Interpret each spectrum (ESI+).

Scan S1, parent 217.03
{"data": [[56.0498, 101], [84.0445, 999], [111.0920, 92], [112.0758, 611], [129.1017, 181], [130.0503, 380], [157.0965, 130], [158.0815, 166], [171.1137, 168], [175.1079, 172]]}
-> Fragments with one fitting formula: 130.0503 C5H8NO3+, 56.0498 C3H6N+. No confident formula. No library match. It comes off at 7.5 min.

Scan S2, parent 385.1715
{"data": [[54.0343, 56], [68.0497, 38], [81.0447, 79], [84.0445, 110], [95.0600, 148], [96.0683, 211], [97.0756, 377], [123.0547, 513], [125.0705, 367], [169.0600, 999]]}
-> Fragments with one fitting formula: 125.0705 C6H9N2O+, 97.0756 C5H9N2+, 95.0600 C5H7N2+, 84.0445 C4H6NO+, 81.0447 C4H5N2+, 54.0343 C3H4N+. No confident formula. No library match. It comes off at 7.5 min.

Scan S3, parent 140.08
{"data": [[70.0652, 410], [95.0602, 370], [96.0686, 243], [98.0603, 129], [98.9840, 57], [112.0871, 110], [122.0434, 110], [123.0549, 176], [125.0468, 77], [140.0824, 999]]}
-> Fragments with one fitting formula: 123.0549 C6H7N2O+, 95.0602 C5H7N2+, 70.0652 C4H8N+. Possible markers: 70.0652 (proline immonium). No confident formula. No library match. It comes off at 7.5 min.

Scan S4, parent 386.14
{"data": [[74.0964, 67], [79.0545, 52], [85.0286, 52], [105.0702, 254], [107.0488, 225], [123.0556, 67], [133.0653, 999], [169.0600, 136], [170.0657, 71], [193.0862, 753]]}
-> Fragments with one fitting formula: 123.0556 C6H7N2O+, 107.0488 C7H7O+, 105.0702 C8H9+, 85.0286 C4H5O2+, 79.0545 C6H7+, 74.0964 C4H12N+. No confident formula. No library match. It comes off at 7.5 min.

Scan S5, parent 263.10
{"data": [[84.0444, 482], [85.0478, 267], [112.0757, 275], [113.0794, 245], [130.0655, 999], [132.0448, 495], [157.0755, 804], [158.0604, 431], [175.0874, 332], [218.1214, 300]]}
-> Fragments with one fitting formula: 112.0757 C6H10NO+, 84.0444 C4H6NO+. Possible markers: 84.0444 (glutamate or glutamine fragment). No confident formula. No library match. It comes off at 7.5 min.

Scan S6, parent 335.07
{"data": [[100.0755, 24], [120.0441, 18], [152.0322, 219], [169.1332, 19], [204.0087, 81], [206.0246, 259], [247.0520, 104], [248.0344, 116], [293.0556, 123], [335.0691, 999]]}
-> Fragments with one fitting formula: 120.0441 C7H6NO+, 100.0755 C5H10NO+. No confident formula. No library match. It comes off at 7.5 min.

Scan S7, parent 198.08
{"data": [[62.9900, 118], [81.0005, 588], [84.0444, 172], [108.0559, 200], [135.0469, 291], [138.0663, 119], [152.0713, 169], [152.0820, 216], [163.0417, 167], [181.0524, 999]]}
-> Fragments with one fitting formula: 108.0559 C5H6N3+. No confident formula. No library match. It comes off at 7.5 min.

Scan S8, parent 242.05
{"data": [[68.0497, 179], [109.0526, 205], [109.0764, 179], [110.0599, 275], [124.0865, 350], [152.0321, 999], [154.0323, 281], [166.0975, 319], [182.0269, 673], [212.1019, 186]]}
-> Fragments with one fitting formula: 110.0599 C6H8NO+, 68.0497 C4H6N+. No confident formula. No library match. It comes off at 7.5 min.

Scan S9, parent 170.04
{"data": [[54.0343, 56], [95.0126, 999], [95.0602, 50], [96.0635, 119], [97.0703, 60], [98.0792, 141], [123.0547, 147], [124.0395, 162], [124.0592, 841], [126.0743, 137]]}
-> Fragments with one fitting formula: 95.0602 C5H7N2+, 95.0126 C5H3O2+, 54.0343 C3H4N+. No confident formula. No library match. It comes off at 7.6 min.

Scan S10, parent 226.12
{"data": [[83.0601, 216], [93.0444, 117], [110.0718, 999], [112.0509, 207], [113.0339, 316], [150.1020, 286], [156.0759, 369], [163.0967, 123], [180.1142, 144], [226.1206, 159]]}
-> Fragments with one fitting formula: 112.0509 C4H6N3O+, 110.0718 C5H8N3+, 93.0444 C5H5N2+, 83.0601 C4H7N2+. Possible markers: 110.0718 (histidine immonium). No confident formula. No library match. It comes off at 7.6 min.

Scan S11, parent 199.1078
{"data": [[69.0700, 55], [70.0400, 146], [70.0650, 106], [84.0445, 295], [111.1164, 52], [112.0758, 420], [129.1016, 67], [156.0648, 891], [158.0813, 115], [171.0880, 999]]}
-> Fragments with one fitting formula: 171.0880 C6H11N4O2+, 158.0813 C7H12NO3+, 112.0758 C6H10NO+, 111.1164 C8H15+, 84.0445 C4H6NO+, 70.0650 C4H8N+, 69.0700 C5H9+. Possible markers: 84.0445 (glutamate or glutamine fragment). No confident formula. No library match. It comes off at 7.6 min.

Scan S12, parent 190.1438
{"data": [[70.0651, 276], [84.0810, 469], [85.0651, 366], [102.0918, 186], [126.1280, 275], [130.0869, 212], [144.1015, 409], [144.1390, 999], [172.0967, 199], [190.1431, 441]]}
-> Fragments with one fitting formula: 144.1015 C7H14NO2+, 126.1280 C8H16N+, 102.0918 C5H12NO+, 85.0651 C5H9O+, 84.0810 C5H10N+, 70.0651 C4H8N+. Possible markers: 84.0810 (lysine or pipecolate immonium), 70.0651 (proline immonium). No confident formula. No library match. It comes off at 7.6 min.

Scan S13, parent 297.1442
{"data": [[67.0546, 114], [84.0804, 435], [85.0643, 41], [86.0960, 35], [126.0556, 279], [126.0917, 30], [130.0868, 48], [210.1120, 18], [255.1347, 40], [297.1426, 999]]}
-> Fragments with one fitting formula: 130.0868 C6H12NO2+, 126.0917 C7H12NO+, 86.0960 C5H12N+, 85.0643 C5H9O+, 84.0804 C5H10N+, 67.0546 C5H7+. Possible markers: 84.0804 (lysine or pipecolate immonium). No confident formula. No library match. It comes off at 7.6 min.

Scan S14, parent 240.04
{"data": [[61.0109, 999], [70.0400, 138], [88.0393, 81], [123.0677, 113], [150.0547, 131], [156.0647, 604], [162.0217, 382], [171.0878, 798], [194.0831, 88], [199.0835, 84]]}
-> Fragments with one fitting formula: 88.0393 C3H6NO2+, 70.0400 C2H4N3+. No confident formula. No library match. It comes off at 7.6 min.

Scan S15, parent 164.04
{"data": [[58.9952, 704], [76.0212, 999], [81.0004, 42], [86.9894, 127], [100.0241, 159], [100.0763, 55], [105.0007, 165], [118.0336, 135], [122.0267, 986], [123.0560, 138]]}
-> No confident formula. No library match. It comes off at 7.6 min.

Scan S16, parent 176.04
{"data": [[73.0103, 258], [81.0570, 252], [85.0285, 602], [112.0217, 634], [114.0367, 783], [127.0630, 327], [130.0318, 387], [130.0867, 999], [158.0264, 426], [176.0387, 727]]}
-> No confident formula. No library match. It comes off at 7.6 min.

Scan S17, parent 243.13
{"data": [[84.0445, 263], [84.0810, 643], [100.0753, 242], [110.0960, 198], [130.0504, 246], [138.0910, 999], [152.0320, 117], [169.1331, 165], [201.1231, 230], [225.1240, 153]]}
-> Fragments with one fitting formula: 100.0753 C5H10NO+, 84.0810 C5H10N+. Possible markers: 84.0810 (lysine or pipecolate immonium). No confident formula. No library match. It comes off at 7.6 min.

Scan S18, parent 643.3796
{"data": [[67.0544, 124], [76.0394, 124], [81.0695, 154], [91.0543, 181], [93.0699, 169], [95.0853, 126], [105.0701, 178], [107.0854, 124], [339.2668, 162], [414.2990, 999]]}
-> Fragments with one fitting formula: 107.0854 C8H11+, 105.0701 C8H9+, 95.0853 C7H11+, 93.0699 C7H9+, 91.0543 C7H7+, 81.0695 C6H9+, 76.0394 C2H6NO2+, 67.0544 C5H7+. Possible markers: 91.0543 (benzyl or tropylium). No confident formula. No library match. It comes off at 7.6 min.

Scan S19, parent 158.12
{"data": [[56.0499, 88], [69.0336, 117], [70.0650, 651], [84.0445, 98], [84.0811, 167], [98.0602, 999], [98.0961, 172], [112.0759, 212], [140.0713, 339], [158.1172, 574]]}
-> No confident formula. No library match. It comes off at 7.7 min.

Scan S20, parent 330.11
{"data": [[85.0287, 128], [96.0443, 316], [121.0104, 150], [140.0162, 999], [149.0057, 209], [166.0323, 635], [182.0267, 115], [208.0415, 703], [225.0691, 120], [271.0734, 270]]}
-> Fragments with one fitting formula: 96.0443 C5H6NO+, 85.0287 C4H5O2+. No confident formula. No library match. It comes off at 7.7 min.

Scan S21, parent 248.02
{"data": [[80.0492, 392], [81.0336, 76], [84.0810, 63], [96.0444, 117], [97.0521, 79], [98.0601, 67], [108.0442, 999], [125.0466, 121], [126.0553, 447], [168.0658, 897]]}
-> Fragments with one fitting formula: 108.0442 C6H6NO+. No confident formula. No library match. It comes off at 7.7 min.

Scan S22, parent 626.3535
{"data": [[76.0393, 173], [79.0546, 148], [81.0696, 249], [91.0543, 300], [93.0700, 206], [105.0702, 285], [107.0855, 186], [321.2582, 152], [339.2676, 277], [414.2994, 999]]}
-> Fragments with one fitting formula: 107.0855 C8H11+, 105.0702 C8H9+, 93.0700 C7H9+, 91.0543 C7H7+, 81.0696 C6H9+, 79.0546 C6H7+, 76.0393 C2H6NO2+. Possible markers: 91.0543 (benzyl or tropylium). No confident formula. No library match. It comes off at 7.7 min.

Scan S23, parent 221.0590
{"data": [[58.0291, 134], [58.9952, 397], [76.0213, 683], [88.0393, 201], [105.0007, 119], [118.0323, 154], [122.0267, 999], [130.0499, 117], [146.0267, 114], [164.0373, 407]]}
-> Fragments with one fitting formula: 130.0499 C5H8NO3+, 88.0393 C3H6NO2+, 58.0291 C2H4NO+. No confident formula. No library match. It comes off at 7.7 min.

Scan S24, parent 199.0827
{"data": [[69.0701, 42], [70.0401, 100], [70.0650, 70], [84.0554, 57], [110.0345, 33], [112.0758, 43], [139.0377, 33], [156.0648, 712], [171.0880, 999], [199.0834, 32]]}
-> Fragments with one fitting formula: 171.0880 C6H11N4O2+, 84.0554 C3H6N3+, 70.0650 C4H8N+, 70.0401 C2H4N3+. No confident formula. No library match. It comes off at 7.7 min.

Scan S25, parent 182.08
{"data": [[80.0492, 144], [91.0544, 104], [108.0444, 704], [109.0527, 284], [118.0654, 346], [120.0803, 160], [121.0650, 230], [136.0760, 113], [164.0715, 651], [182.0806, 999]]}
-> Fragments with one fitting formula: 136.0760 C8H10NO+, 121.0650 C8H9O+, 120.0803 C8H10N+, 118.0654 C8H8N+, 108.0444 C6H6NO+, 91.0544 C7H7+, 80.0492 C5H6N+. Possible markers: 136.0760 (tyrosine immonium), 120.0803 (phenylalanine immonium). No confident formula. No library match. It comes off at 7.8 min.

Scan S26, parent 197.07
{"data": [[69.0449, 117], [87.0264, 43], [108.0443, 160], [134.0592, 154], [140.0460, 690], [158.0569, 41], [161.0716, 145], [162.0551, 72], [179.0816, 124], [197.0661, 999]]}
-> Fragments with one fitting formula: 108.0443 C6H6NO+, 69.0449 C3H5N2+. No confident formula. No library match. It comes off at 7.8 min.

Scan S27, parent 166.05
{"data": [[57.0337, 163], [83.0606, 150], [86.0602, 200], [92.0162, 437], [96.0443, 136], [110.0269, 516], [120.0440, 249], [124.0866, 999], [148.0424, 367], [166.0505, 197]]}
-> Fragments with one fitting formula: 120.0440 C7H6NO+, 96.0443 C5H6NO+, 86.0602 C4H8NO+, 57.0337 C3H5O+. No confident formula. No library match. It comes off at 7.8 min.

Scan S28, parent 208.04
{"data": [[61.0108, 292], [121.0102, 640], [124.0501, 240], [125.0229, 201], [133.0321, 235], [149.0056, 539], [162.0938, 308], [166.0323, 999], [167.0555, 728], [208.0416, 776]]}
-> No confident formula. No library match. It comes off at 7.8 min.

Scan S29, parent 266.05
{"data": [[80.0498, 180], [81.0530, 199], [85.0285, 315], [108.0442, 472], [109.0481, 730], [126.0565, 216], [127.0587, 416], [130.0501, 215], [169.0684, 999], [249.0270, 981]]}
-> Fragments with one fitting formula: 130.0501 C5H8NO3+, 85.0285 C4H5O2+, 80.0498 C5H6N+. No confident formula. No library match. It comes off at 7.8 min.

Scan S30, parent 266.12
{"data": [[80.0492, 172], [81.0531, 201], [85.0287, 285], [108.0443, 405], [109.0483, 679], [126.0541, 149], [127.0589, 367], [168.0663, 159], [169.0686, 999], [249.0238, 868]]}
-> Fragments with one fitting formula: 108.0443 C6H6NO+, 85.0287 C4H5O2+, 80.0492 C5H6N+. No confident formula. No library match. It comes off at 7.8 min.

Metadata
Source: Homo sapiens
Mass spectrometer: Q Exactive
Method: pHILIC, Q Exactive, positive mode MS/MS
Material: urine
Extract: chloroform/methanol/water (1:3:1)
Clinical group: resistant hypertension patients
Smoking: Smoker
Title: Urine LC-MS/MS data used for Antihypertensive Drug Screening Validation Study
